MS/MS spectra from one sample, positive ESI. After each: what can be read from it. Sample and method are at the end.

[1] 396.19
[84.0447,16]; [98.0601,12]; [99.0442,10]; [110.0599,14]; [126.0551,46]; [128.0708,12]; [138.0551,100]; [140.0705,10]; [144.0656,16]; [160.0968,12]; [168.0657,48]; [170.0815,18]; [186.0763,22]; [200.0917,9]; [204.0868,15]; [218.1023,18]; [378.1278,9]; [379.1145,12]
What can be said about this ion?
By mass alone: 170.0815 C8H12NO3+, 168.0657 C8H10NO3+, 144.0656 C6H10NO3+, 138.0551 C7H8NO2+, 126.0551 C6H8NO2+. Elutes at 1.6 min.

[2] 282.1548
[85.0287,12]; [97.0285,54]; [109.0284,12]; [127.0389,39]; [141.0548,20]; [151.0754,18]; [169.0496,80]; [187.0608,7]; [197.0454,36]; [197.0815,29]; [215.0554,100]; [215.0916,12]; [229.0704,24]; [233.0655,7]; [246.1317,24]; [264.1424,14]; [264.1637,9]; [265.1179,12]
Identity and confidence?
No confident match or formula. Elutes at 1.7 min.

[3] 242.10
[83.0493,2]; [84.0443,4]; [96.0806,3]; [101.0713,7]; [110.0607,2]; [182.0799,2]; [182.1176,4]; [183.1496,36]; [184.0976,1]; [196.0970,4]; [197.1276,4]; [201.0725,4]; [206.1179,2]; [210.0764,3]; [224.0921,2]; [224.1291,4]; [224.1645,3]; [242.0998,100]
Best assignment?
By mass alone: 101.0713 C4H9N2O+, 96.0806 C6H10N+, 84.0443 C4H6NO+. Elutes at 1.7 min.

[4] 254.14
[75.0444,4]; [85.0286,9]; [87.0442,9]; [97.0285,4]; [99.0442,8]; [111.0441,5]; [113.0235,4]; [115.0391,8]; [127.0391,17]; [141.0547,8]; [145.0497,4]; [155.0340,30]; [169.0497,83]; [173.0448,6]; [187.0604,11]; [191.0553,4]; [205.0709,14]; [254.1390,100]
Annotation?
By mass alone: 169.0497 C8H9O4+, 155.0340 C7H7O4+, 127.0391 C6H7O3+, 87.0442 C4H7O2+, 85.0286 C4H5O2+. Elutes at 1.7 min.

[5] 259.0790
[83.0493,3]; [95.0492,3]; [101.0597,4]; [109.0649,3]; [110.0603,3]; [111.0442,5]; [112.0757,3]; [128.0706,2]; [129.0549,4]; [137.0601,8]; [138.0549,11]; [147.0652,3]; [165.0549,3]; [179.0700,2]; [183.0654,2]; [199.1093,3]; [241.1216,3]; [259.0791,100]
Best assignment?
By mass alone: 138.0549 C7H8NO2+, 129.0549 C6H9O3+, 112.0757 C6H10NO+, 110.0603 C6H8NO+, 101.0597 C5H9O2+. Elutes at 1.7 min.

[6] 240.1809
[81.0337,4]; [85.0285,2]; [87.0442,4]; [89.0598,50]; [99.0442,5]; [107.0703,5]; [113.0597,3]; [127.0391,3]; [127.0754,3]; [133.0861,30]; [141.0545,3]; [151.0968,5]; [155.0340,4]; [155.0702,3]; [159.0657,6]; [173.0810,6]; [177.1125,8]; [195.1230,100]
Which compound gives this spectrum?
By mass alone: 151.0968 C6H15O4+, 107.0703 C4H11O3+. Elutes at 1.7 min.

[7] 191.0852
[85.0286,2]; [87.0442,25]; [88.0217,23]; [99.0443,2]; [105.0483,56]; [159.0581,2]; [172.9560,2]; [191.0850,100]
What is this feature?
By mass alone: 87.0442 C4H7O2+. Elutes at 1.7 min.

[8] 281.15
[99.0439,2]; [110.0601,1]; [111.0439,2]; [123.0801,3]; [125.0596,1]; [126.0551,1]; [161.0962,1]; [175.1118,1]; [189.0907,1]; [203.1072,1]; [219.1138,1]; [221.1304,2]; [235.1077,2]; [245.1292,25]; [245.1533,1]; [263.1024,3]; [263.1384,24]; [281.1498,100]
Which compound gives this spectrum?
By mass alone: 111.0439 C6H7O2+, 99.0439 C5H7O2+. Elutes at 1.7 min.

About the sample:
Source given for the study: environmental samples
Instrument: Q Exactive
Preparation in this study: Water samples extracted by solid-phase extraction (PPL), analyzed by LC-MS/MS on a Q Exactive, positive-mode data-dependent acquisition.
Setting: coral reef, Moorea
Material: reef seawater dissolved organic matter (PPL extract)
Extract: solid-phase extraction (PPL)
Dataset: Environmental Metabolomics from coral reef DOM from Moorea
